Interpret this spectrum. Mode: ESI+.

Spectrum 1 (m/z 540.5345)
Intense (> 40 %) | 299.2573 [C18H35O3+]	523.5061
-> Ion formula probably C34H70NO3+. Another ion of the same compound would help confirm this. Energy setting: 28.
